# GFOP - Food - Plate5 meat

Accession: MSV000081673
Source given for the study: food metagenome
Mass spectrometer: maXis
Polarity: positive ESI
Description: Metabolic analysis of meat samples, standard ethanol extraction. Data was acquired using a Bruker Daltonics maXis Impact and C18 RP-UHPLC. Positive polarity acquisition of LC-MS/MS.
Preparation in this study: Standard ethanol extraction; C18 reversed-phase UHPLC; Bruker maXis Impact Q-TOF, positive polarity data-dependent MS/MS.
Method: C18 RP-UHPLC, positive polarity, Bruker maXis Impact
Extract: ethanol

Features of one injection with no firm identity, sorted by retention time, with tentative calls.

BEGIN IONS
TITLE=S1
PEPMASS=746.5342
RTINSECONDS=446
227.203 100 C14H27O2+
228.206 16
133.087 8
746.533 6 C36H76NO14+ (precursor)
89.061 3
177.114 3
729.509 3
END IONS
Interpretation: [M+NH4]+ of C36H72O14; probably CCCCCCCCCCCC(=O)OCCOCCOCCOCCOCCOCCOCCOCCOCCOCCOCCOCCO or a near isomer. Class: Fatty Acyls. Estimated probability 0.72.
Ranked candidates for C36H72O14 [M+NH4]+: CCCCCCCCCCCC(=O)OCCOCCOCCOCCOCCOCCOCCOCCOCCOCCOCCOCCO, p=72%; none of these, p=28%

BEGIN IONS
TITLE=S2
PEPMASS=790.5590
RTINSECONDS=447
227.202 100 C14H27O2+
228.206 16
790.560 9 C38H80NO15+ (precursor)
133.087 9
89.061 4
177.114 4
773.535 3
271.229 2
255.235 2
359.284 2
END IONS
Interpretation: [M+NH4]+ of C38H76O15; probably CCCCCCCCCCCC(=O)OCCOCCOCCOCCOCCOCCOCCOCCOCCOCCOCCOCCOCCO or a near isomer. Class: Fatty Acyls. Estimated probability 0.74.
Ranked candidates for C38H76O15 [M+NH4]+: CCCCCCCCCCCC(=O)OCCOCCOCCOCCOCCOCCOCCOCCOCCOCCOCCOCCOCCO, p=74%; none of these, p=26%

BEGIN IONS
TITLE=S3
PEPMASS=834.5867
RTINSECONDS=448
227.203 100 C14H27O2+
255.235 25
228.205 16
133.087 13
804.483 10
834.586 9 C40H84NO16+ (precursor)
177.114 6
89.061 6 C4H9O2+
804.989 5
805.495 4
707.359 3
137.062 3
359.283 3
817.570 2
526.291 2
782.478 2
463.258 2
256.229 2
END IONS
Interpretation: [M+NH4]+ of C40H80O16; probably CCCCCCCCCCCC(=O)OCCOCCOCCOCCOCCOCCOCCOCCOCCOCCOCCOCCOCCOCCO or a near isomer. Class: Fatty Acyls. Estimated probability 0.72.
Ranked candidates for C40H80O16 [M+NH4]+: CCCCCCCCCCCC(=O)OCCOCCOCCOCCOCCOCCOCCOCCOCCOCCOCCOCCOCCOCCO, p=72%; none of these, p=28%

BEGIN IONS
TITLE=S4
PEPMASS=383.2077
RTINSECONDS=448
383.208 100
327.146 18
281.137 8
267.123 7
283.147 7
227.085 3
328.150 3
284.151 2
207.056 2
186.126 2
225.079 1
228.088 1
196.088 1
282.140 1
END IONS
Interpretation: Ion formula C18H32NaO7+; adduct and structure open. A better scan would help confirm this.

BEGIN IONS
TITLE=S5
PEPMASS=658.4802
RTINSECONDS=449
227.202 100 C14H27O2+
228.206 15
133.087 6
255.234 3
89.061 3
177.114 2
END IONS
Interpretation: [M+NH4]+ of C32H64O12; probably CCCCCCCCCCCC(=O)OCCOCCOCCOCCOCCOCCOCCOCCOCCOCCO or a near isomer. Class: Fatty Acyls. Estimated probability 0.75.
Ranked candidates for C32H64O12 [M+NH4]+: CCCCCCCCCCCC(=O)OCCOCCOCCOCCOCCOCCOCCOCCOCCOCCO, p=75%; none of these, p=25%

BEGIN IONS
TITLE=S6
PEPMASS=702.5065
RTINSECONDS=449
227.203 100 C14H27O2+
228.206 19
255.234 15 C16H31O2+
133.086 8
89.062 4
184.075 4
383.207 4
702.497 3 C34H72NO13+ (precursor)
271.229 3
256.240 3
672.412 3
177.115 2
384.213 2
385.221 2
END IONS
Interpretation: [M+NH4]+ of C34H68O13; probably CCCCCCCCCCCC(=O)OCCOCCOCCOCCOCCOCCOCCOCCOCCOCCOCCO or a near isomer. Class: Fatty Acyls. Estimated probability 0.73.
Ranked candidates for C34H68O13 [M+NH4]+: CCCCCCCCCCCC(=O)OCCOCCOCCOCCOCCOCCOCCOCCOCCOCCOCCO, p=73%; none of these, p=27%

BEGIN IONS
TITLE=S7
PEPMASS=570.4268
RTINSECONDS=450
227.203 100 C14H27O2+
228.206 17
255.233 10 C16H31O2+
133.087 4
184.076 4 C12H10NO+
256.235 3
89.058 2
END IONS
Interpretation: Tentatively CCCCCCCCCCCC(=O)OCCOCCOCCOCCOCCOCCOCCOCCO or a related isomer (C28H56O10, [M+NH4]+). Estimated probability 0.66.
Ranked candidates for C28H56O10 [M+NH4]+: CCCCCCCCCCCC(=O)OCCOCCOCCOCCOCCOCCOCCOCCO, p=66%; none of these, p=34%

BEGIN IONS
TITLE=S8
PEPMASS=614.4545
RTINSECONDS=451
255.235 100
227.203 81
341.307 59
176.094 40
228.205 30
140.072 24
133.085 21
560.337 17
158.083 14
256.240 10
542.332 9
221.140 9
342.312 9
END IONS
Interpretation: Ion formula probably C30H64NO11+. A better scan would help confirm this. Some main peaks are unassigned, so the spectrum may be mixed.

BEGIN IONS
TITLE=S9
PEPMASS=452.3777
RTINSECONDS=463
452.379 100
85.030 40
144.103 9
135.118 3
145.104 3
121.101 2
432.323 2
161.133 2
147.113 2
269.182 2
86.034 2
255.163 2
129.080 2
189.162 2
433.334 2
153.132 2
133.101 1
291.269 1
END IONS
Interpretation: Fragments with one fitting formula: 161.133 C12H17+, 144.103 C7H14NO2+, 135.118 C10H15+, 121.101 C9H13+, 85.030 C4H5O2+. Tentative formulas, best first: C27H50NO4+ (score 0.19, explains 61%).

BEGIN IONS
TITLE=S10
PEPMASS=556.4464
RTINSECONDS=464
133.087 100
371.230 46 C16H35O9+
177.112 45 C8H17O4+
89.061 42 C4H9O2+
221.144 15
134.091 14
372.235 12
327.191 8
131.070 8 C6H11O3+
371.160 8
227.201 7 C14H27O2+
373.236 6
283.173 5 C12H27O7+
END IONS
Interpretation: Tentatively Octaethylene glycol monododecyl ether, CCCCCCCCCCCCOCCOCCOCCOCCOCCOCCOCCOCCO or a related isomer (C28H58O9, [M+NH4]+). Class: Organooxygen compounds. Estimated probability 0.51.
Ranked candidates for C28H58O9 [M+NH4]+: Octaethylene glycol monododecyl ether, CCCCCCCCCCCCOCCOCCOCCOCCOCCOCCOCCOCCO, p=51%; CCCCCCCCCCC(C)OCCOCCOCCOCCOCCOCCOCCOCCO (in silico), p=4%; CCCCCCCCCC(CC)OCCOCCOCCOCCOCCOCCOCCOCCO (in silico), p=3%; none of these, p=42%

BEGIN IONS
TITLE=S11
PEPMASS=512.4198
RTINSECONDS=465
133.087 100
327.205 66
89.062 45
177.113 32 C8H17O4+
184.076 10
449.246 8
134.091 7
328.205 6
END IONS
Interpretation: Ion C26H58NO8+, likely [M+NH4]+ of C26H54O8; structure open. A better scan would help confirm this. Estimated probability 0.74.
Ranked candidates for C26H54O8 [M+NH4]+: Dodecylheptaglycol, CCCCCCCCCCCCOCCOCCOCCOCCOCCOCCOCCO, p=48%; none of these, p=52%

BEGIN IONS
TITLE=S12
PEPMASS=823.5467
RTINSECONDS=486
823.545 100 C40H80NaO15+ (precursor)
255.234 11 C16H31O2+
256.238 8
820.509 3
820.002 3
283.265 2 C18H35O2+
257.241 2
819.506 2
184.074 2
796.480 2
133.087 2
796.989 1
820.592 1
819.583 1
177.112 1 C8H17O4+
752.455 1
797.485 1
821.526 1
END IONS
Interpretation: [M+Na]+ of C40H80O15; probably CCCCCCCCCCCCCC(=O)OCCOCCOCCOCCOCCOCCOCCOCCOCCOCCOCCOCCOCCO or a near isomer. Class: Fatty Acyls. Another ion of the same compound would help confirm this. Estimated probability 0.71.

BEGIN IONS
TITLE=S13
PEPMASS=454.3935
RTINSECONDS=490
454.393 100 C27H52NO4+ (precursor)
85.030 37 C4H5O2+
144.102 11 C7H14NO2+
395.319 9 C24H43O4+ (C3H9N lost)
86.034 5
275.277 3
125.094 2
END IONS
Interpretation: A weak lead: CAR 20:1, C27H52NO4, [M]+. Estimated probability 0.60.

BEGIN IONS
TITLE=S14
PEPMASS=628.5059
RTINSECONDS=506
133.087 100
415.260 72
177.113 55 C8H17O4+
89.060 37 C4H9O2+
283.265 26 C18H35O2+
625.046 19
628.500 14 C32H70NO10+ (precursor)
416.256 13
284.270 11
626.055 11
221.140 11 C10H21O5+
178.121 10
371.231 10 C16H35O9+
227.204 8
END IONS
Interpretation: Ion C32H70NO10+, likely [M+NH4]+ of C32H66O10; structure open. Estimated probability 0.74.
Ranked candidates for C32H66O10 [M+NH4]+: CCCCCCCCCCCCCCOCCOCCOCCOCCOCCOCCOCCOCCOCCO, p=28%; CCCCCCCCCCCCC(C)OCCOCCOCCOCCOCCOCCOCCOCCOCCO (in silico), p=7%; none of these, p=65%

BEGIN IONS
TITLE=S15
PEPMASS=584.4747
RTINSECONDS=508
133.087 100
371.231 68 C16H35O9+
177.114 50 C8H17O4+
89.061 43 C4H9O2+
283.266 26 C18H35O2+
372.237 15
221.144 12
311.299 9
178.115 9
134.091 8
584.471 8 C30H66NO9+ (precursor)
327.205 8
227.198 8
171.135 8
558.018 7
END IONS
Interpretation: Tentatively CCCCCCCCCCCCCCOCCOCCOCCOCCOCCOCCOCCOCCO or a related isomer (C30H62O9, [M+NH4]+). Class: Organooxygen compounds. A better scan would help confirm this. Estimated probability 0.54.
Ranked candidates for C30H62O9 [M+NH4]+: CCCCCCCCCCCCCCOCCOCCOCCOCCOCCOCCOCCOCCO, p=54%; none of these, p=46%

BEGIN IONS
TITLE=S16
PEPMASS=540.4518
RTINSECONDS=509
133.086 100
327.202 61 C14H31O8+
89.060 34
283.266 34 C18H35O2+
177.113 26
221.143 12
328.207 12
184.076 10
284.267 8
283.176 7 C12H27O7+
END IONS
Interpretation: Ion C28H62NO8+, likely [M+NH4]+ of C28H58O8; structure open. A better scan would help confirm this. Estimated probability 0.80.
Ranked candidates for C28H58O8 [M+NH4]+: CCCCCCCCCCCCCCOCCOCCOCCOCCOCCOCCOCCO, p=48%; none of these, p=52%

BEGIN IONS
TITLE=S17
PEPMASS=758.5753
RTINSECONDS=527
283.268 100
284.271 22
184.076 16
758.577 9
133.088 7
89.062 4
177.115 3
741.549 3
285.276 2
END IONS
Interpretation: Ion formula probably C42H81NO8P+. A better scan would help confirm this. Some main peaks are unassigned, so the spectrum may be mixed.

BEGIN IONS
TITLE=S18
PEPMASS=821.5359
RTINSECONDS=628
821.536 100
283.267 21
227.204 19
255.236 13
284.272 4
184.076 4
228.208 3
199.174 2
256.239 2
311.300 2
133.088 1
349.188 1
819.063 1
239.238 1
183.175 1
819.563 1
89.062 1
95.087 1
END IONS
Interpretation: Ion formula probably C44H79NaO10P+. Another ion of the same compound would help confirm this.

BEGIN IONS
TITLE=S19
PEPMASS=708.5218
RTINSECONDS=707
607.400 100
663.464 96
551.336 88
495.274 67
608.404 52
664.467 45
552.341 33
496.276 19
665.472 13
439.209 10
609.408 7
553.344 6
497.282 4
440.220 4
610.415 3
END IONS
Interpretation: Mass differences fit C2H7N to 663.464. Tentative formulas, best first: C44H70NO6+ (score 0.13, explains 89%); C37H75NO9P+ (score 0.11, explains 87%).

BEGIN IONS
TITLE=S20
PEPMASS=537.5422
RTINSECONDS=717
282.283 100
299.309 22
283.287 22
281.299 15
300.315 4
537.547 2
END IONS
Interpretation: Ion formula probably C34H69N2O2+. Some main peaks are unassigned, so the spectrum may be mixed.

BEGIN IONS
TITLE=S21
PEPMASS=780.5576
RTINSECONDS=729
780.560 100 C44H79NO8P+ (precursor)
146.983 67
184.076 65 C12H10NO+
597.493 65 C39H65O4+
721.484 46 C41H70O8P+ (C3H9N lost)
722.491 34
575.513 24
598.497 22
576.514 19
389.305 7 C25H41O3+
390.313 7
723.500 7 C41H72O8P+ (C3H7N lost)
164.989 6
577.525 5
465.247 5
599.493 4
777.565 4
641.517 4
END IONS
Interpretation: Ion formula probably C44H79NO8P+. Class: Glycerophospholipids. Estimated probability 0.58.

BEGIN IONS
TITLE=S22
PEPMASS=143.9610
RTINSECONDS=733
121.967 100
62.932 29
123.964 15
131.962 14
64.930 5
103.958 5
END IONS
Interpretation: Reads as inorganic or metal-containing ion. Estimated probability 0.80.

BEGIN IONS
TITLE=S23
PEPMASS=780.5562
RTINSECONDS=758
780.557 100 C42H80NNaO8P+ (precursor)
146.983 85
184.075 69
597.490 69
721.484 62 C39H71NaO8P+ (C3H9N lost)
722.486 32
575.508 31 C37H67O4+
598.493 24
576.506 12
86.097 10 C5H12N+
599.493 10
389.310 9
465.241 9 C23H39NaO6P+
164.991 7
723.485 5
239.243 4
END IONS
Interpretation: A weak lead: PC 34:2, C42H80NO8P, [M+Na]+. Estimated probability 0.61.

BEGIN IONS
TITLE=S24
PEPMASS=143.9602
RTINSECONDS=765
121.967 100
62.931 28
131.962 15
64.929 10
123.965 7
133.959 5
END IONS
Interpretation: Reads as inorganic or metal-containing ion. Estimated probability 0.80.

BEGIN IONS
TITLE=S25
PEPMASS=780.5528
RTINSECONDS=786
184.073 100
780.553 89 C42H80NNaO8P+ (precursor)
146.982 72 C2H5NaO4P+
721.479 62 C39H71NaO8P+ (C3H9N lost)
597.486 58
575.503 27
722.482 25
598.490 22
576.508 11
389.305 10
723.485 6
86.097 5 C5H12N+
599.493 5
164.992 5 C2H7NaO5P+
387.291 4
465.239 4
185.076 4
390.310 3
END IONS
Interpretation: Ion formula probably C42H80NNaO8P+. Class: Glycerophospholipids. Estimated probability 0.62.
